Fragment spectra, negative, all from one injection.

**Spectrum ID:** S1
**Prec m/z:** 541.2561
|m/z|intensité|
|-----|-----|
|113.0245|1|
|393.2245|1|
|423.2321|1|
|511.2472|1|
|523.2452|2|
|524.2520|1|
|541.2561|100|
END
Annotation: Neutral losses: H2O to 523.2452, CH2O to 511.2472. Candidate ion formulas, none certain: C29H37N2O8- (score 0.51, explains 100%). If right, neutral C29H38N2O8, [M-H]-. If C29H37N2O8-: fragments: 523.2452 C29H35N2O7-, 511.2472 C28H35N2O7-, 423.2321 C25H31N2O4-, 113.0245 C5H5O3-. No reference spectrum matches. Retention 6.0 min. Collision energy 15.

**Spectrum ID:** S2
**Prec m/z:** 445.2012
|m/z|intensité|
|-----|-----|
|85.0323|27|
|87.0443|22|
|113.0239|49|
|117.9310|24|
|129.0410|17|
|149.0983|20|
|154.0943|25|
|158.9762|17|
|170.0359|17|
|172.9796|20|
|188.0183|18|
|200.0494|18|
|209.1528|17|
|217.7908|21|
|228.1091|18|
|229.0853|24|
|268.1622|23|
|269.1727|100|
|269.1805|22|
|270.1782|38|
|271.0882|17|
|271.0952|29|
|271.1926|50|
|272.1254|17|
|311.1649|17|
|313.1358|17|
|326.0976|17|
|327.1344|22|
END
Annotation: No confident formula. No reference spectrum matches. Retention 6.1 min. Collision energy 15.

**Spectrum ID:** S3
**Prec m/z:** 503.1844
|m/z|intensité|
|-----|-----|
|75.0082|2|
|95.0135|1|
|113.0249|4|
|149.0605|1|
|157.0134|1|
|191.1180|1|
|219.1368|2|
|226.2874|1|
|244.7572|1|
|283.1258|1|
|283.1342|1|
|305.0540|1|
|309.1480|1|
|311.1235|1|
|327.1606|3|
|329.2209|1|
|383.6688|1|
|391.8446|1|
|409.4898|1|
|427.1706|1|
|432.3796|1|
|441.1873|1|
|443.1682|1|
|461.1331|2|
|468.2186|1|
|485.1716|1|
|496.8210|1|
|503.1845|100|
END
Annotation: Neutral losses: H2O to 485.1716. No confident formula. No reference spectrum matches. Retention 6.1 min. Collision energy 15.

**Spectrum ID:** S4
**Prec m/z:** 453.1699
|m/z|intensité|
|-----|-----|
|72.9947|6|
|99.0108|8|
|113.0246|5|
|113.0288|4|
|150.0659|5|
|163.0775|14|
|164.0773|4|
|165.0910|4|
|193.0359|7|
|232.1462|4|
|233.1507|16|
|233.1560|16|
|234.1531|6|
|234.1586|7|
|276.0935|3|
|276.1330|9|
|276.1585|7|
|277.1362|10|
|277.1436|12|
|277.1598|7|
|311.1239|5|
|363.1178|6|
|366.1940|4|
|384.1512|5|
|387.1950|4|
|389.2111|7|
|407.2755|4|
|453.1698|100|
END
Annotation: Neutral losses: C6H8O6 to 277.1362. Candidate ion formulas, none certain: C21H29N2O7S- (score 0.09, explains 87%). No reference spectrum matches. Retention 6.1 min. Collision energy 15.

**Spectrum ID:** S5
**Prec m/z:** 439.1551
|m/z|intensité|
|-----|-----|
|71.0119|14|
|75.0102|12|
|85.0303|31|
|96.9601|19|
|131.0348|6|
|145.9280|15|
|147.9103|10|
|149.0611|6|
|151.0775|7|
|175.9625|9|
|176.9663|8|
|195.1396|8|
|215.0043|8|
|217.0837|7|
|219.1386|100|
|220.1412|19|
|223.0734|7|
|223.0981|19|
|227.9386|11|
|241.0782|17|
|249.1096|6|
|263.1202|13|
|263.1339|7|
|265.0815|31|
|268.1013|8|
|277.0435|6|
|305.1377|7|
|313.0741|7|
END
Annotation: No confident formula. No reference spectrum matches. Retention 6.1 min. Collision energy 15.

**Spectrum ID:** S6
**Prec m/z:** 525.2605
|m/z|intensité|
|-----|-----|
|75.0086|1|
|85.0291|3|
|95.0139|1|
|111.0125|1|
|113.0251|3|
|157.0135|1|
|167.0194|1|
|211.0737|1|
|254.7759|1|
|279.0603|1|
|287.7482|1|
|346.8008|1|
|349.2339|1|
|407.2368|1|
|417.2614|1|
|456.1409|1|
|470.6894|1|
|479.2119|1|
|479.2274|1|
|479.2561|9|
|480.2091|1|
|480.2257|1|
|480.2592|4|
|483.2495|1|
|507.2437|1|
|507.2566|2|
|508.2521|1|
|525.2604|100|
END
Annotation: Neutral losses: C2H2O to 483.2495, CH2O2 to 479.2561. No confident formula. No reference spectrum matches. Retention 6.3 min. Collision energy 15.

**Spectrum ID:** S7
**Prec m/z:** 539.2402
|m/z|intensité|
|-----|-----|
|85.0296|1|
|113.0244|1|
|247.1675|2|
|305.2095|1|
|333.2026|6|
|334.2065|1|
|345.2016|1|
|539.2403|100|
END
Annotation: Candidate ion formulas, none certain: C29H35N2O8- (score 0.14, explains 100%). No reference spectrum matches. Retention 6.4 min. Collision energy 15.

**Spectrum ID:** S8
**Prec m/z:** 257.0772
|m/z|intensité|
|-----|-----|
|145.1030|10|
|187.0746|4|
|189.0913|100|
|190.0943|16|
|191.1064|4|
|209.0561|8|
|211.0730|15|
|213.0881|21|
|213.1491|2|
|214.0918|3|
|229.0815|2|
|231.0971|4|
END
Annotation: Neutral losses: CO2 to 213.0881, CH2O2 to 211.0730. Candidate ion formulas, none certain: C12H18O2PS- (score 0.09, explains 69%). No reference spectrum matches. Retention 6.4 min. Collision energy 15.

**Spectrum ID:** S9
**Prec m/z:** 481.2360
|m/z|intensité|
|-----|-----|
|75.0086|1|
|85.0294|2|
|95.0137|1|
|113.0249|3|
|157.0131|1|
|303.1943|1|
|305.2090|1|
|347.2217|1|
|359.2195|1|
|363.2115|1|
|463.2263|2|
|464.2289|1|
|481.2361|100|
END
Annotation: Tentative composition C25H35O9-. What was isolated is the M+2 isotope of that ion. Estimated probability 0.78. Retention 6.4 min. Collision energy 15.

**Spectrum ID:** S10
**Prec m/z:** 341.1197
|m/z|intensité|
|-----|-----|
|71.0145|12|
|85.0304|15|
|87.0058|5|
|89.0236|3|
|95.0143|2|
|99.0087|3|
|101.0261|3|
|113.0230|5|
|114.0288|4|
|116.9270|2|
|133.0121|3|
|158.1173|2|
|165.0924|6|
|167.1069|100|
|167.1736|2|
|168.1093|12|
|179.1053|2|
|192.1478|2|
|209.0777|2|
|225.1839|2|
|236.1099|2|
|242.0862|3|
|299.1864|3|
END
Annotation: No confident formula. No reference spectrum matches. Retention 6.5 min. Collision energy 15.

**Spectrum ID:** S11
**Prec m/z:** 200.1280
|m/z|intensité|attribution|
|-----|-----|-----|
|92.8971|13||
|97.0646|6|C6H9O-|
|99.9264|7||
|110.0391|11||
|152.0566|9||
|158.1184|100|C8H16NO2- (loss of C2H2O)|
|168.0431|9||
|178.9898|6||
|184.8777|9||
END
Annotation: C10H18NO3-; most likely C10H19NO3 as [M-H]-. No structure assigned. Class: Carboxylic acids and derivatives. This scan alone may not settle the call. Estimated probability 0.93. Retention 6.5 min. Collision energy 15.
Ranked candidates for C10H19NO3 [M-H]-: N-Acetylaminooctanoic acid, CCCCCCC(NC(C)=O)C(=O)O: 0.13; 2-acetamido-6-methylheptanoic acid, CC(=O)NC(CCCC(C)C)C(=O)O: 0.03; other: 0.84

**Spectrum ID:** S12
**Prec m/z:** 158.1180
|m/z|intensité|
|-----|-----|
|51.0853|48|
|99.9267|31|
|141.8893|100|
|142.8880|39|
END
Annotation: Tentative composition C8H16NO2-. Some main peaks are unassigned, so the spectrum may be mixed. Retention 6.5 min. Collision energy 15.

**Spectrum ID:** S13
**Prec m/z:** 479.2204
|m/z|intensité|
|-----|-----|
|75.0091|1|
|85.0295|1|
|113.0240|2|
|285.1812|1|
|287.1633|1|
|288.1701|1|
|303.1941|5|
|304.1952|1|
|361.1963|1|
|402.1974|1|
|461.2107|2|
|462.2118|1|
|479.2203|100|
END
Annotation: Neutral losses: H2O to 461.2107. Candidate ion formulas, none certain: C24H35N2O6S- (score 0.22, explains 94%). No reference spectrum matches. Retention 6.6 min. Collision energy 15.

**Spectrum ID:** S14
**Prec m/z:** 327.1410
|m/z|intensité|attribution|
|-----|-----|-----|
|57.0355|5|C3H5O-|
|59.0119|4||
|72.9934|7|C2HO3-|
|73.0277|5||
|75.0079|21|C2H3O3-|
|83.0123|6|C2H4NaO2-|
|83.0507|32|C5H7O-|
|85.0294|37|C4H5O2-|
|87.0360|4||
|95.0137|6|C5H3O2-|
|113.0247|38|C5H5O3-|
|116.0094|5||
|117.0200|6|C4H5O4-|
|151.1132|23|C10H15O-|
|152.1136|8||
|153.1286|6|C10H17O-|
|155.1080|6|C9H15O2-|
|155.9607|4||
|191.1069|13||
|209.1154|15|C10H18NaO3-|
|223.0763|6||
|243.1038|5||
|253.1455|9|C14H21O4- (loss of H3NaO3)|
|255.0655|4||
|263.0386|5||
|309.1348|10|C14H22NaO6- (loss of H2O)|
|311.1472|12||
|327.1401|100|C14H24NaO7- precursor|
END
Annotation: Tentative composition C14H24NaO7-. Another ion of the same compound would help confirm this. Estimated probability 0.67. Retention 6.6 min. Collision energy 15.

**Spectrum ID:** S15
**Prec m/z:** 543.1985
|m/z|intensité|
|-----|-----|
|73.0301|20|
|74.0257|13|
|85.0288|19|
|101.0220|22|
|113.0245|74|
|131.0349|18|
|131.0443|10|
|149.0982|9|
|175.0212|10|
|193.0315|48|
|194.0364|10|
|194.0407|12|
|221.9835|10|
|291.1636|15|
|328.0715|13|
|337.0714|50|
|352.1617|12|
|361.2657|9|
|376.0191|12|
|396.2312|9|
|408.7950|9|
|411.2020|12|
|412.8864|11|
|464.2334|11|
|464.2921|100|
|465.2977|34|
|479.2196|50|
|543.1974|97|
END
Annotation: No confident formula. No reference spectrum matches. Retention 6.6 min. Collision energy 15.

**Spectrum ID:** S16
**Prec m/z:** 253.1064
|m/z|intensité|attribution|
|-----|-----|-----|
|59.9089|7||
|69.0345|8|C4H5O-|
|78.9603|7||
|107.0505|20|C7H7O-|
|108.0212|6||
|109.0623|12||
|109.0676|19||
|116.9274|5||
|116.9798|6||
|134.9196|7||
|135.0803|11|C9H11O-|
|137.0965|14|C9H13O-|
|149.0979|8|C10H13O-|
|150.0638|16||
|156.0778|6||
|163.1115|10||
|165.1283|9|C11H17O- (loss of C2O4)|
|173.1005|9||
|184.0836|6||
|191.1062|79||
|195.0576|6||
|209.1192|54|C12H17O3- (loss of CO2)|
|210.1247|10||
|211.1718|7||
|218.8650|7||
|235.0958|100|C13H15O4- (loss of H2O)|
|236.0974|25||
|253.1077|76|C13H17O5- precursor|
END
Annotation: Tentative composition C13H17O5-. Estimated probability 0.57. Retention 6.7 min. Collision energy 15.

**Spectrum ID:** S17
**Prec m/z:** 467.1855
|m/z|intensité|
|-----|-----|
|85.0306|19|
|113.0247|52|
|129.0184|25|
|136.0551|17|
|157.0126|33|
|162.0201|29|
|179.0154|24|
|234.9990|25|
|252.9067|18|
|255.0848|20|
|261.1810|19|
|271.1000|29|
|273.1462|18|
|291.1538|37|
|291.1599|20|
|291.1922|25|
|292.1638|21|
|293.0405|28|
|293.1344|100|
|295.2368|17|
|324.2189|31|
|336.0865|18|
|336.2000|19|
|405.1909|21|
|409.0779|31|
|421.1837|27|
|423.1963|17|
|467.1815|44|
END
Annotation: Neutral losses: CO2 to 423.1963, C6H8O6 to 291.1538. Candidate ion formulas, none certain: C22H31N2O7S- (score 0.39, explains 95%). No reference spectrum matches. Retention 6.7 min. Collision energy 15.

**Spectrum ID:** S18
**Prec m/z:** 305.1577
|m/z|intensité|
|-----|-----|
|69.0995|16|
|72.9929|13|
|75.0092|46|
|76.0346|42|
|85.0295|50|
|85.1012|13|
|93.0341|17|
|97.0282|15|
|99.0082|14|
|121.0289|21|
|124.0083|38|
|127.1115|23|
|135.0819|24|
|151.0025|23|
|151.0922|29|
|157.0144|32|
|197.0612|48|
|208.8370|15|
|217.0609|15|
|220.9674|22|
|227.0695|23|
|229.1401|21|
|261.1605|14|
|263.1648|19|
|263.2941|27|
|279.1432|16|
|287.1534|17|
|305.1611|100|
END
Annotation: Tentative composition C14H25O7-. This scan alone may not settle the call. Some main peaks are unassigned, so the spectrum may be mixed. Retention 6.7 min. Collision energy 15.

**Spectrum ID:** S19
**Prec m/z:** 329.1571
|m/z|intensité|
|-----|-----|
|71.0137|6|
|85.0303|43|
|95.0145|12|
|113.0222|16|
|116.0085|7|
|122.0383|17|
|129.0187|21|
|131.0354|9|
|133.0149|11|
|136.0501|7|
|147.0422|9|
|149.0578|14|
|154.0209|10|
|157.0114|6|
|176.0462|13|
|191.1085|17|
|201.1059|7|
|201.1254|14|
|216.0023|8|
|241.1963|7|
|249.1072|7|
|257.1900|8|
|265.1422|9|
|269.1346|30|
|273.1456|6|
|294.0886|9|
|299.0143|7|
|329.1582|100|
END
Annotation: Tentative composition C16H25O7-. This scan alone may not settle the call. Retention 6.7 min. Collision energy 15.

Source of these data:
Acquired on: Waters SYNAPT G2-S
